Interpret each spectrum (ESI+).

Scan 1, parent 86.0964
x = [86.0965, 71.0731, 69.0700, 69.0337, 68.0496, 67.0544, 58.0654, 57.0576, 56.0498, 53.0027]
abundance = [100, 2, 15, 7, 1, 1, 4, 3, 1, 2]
ion = ["C5H12N+ precursor", "", "C5H9+ (NH3 lost)", "", "", "", "C3H8N+ (C2H4 lost)", "", "C3H6N+ (C2H6 lost)", ""]
-> Likely formula C5H11N ([M+H]+, ion C5H12N+). tR 3.5 min.
Candidates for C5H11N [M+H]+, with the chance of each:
- pentan-2-imine, CCCC(C)=N, p=6%
- Piperidine, C1CCNCC1, p=6%
- none of these, p=88%

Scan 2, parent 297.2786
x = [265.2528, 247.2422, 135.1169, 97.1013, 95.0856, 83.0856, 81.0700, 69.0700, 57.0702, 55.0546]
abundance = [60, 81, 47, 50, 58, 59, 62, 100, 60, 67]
ion = ["C18H33O+ (CH4O lost)", "C18H31+ (CH6O2 lost)", "C10H15+", "C7H13+", "C7H11+", "C6H11+", "C6H9+", "C5H9+", "C4H9+", "C4H7+"]
-> A weak lead: FA 18:1 methyl ester, C19H36O2, [M+H]+. tR 3.6 min.

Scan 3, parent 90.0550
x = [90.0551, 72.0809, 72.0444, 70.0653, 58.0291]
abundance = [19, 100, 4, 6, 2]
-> The ion is C3H8NO2+. Much of the strong signal is not assigned to this ion. tR 3.6 min.

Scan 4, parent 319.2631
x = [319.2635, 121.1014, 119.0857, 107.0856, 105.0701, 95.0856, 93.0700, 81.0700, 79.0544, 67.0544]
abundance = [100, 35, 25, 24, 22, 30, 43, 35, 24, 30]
ion = ["C21H35O2+ precursor", "C9H13+", "C9H11+", "C8H11+", "C8H9+", "C7H11+", "C7H9+", "C6H9+", "C6H7+", "C5H7+"]
-> A weak lead: FA 20:3;O methyl ester, C21H36O3, [M+H-H2O]+. tR 3.6 min.

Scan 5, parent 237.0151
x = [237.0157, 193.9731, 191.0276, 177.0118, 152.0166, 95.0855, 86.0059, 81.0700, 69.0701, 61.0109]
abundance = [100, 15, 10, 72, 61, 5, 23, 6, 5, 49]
ion = ["C10H9N2OS2+ precursor", "", "C9H7N2OS+ (CH2S lost)", "C8H5N2OS+ (C2H4S lost)", "C7H6NOS+ (C3H3NS lost)", "", "C3H4NS+", "", "", "C2H5S+"]
-> [M+H]+ of C10H8N2OS2; best candidate, uncertain: 2-(4,5-dihydro-1,3-thiazol-2-yl)-1,3-benzothiazol-6-ol, Oc1ccc2nc(C3=NCCS3)sc2c1. tR 3.7 min.
Candidates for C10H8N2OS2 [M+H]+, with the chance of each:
- 2-(4,5-dihydro-1,3-thiazol-2-yl)-1,3-benzothiazol-6-ol, Oc1ccc2nc(C3=NCCS3)sc2c1, p=52%
- 2-(4,5-dihydro-1,3-thiazol-2-yl)-1,2-benzothiazol-3-one, O=c1c2ccccc2sn1C1=NCCS1, p=4%
- 2-(4,5-dihydro-1,3-thiazol-2-yl)-1,3-benzothiazol-4-ol, Oc1cccc2sc(C3=NCCS3)nc12, p=4%
- none of these, p=40%

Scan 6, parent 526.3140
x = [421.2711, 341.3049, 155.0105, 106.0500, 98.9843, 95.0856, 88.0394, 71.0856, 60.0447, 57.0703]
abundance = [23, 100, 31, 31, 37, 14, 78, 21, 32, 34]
ion = ["C21H42O6P+", "C21H41O3+", "C3H8O5P+", "C3H8NO3+", "H4O4P+", "C7H11+", "C3H6NO2+", "C5H11+", "C2H6NO+", "C4H9+"]
-> A weak lead: LPS 18:0, C24H48NO9P, [M+H]+. tR 3.7 min.

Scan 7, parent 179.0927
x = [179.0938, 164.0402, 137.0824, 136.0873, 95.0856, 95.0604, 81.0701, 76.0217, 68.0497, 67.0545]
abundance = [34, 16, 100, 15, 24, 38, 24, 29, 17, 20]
ion = ["C8H11N4O+ precursor", "", "C6H9N4+ (C2H2O lost)", "C7H10N3+ (HNCO lost)", "", "C5H7N2+ (C3H4N2O lost)", "C6H9+ (C2H2N4O lost)", "", "C4H6N+", "C5H7+"]
-> Likely formula C8H10N4O ([M+H]+, ion C8H11N4O+). tR 3.7 min.
Candidates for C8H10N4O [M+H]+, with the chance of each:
- CC1=NC=NC2C(=O)NN=C(C)C12, p=10%
- Cc1nc(N)nc2c1CCC(=O)N2, p=5%
- none of these, p=85%

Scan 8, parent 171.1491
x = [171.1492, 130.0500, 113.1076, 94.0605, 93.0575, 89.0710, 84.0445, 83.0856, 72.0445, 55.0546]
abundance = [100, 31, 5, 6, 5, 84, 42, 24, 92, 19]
ion = ["C9H19N2O+ precursor", "", "C6H13N2+ (C3H6O lost)", "", "", "C3H9N2O+ (C6H10 lost)", "C4H6NO+ (C5H13N lost)", "C6H11+ (C3H8N2O lost)", "C3H6NO+ (C6H13N lost)", "C4H7+"]
-> Likely formula C9H18N2O ([M+H]+, ion C9H19N2O+). tR 3.7 min.
Candidates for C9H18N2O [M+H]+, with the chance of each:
- 3-Cyclohexyl-1,1-dimethylurea, CN(C)C(=O)NC1CCCCC1, p=45%
- none of these, p=55%

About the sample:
Species: Mus musculus
Instrument: Q Exactive
Preparation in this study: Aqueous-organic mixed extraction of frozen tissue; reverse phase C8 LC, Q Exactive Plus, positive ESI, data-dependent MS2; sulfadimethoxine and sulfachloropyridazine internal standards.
Time: 12 days post infection
Material: cecum tissue
Method: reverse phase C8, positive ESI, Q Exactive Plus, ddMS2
Treatment: uninfected control
Health: healthy
Data set: Mice GIMap Large-Intestine Positive
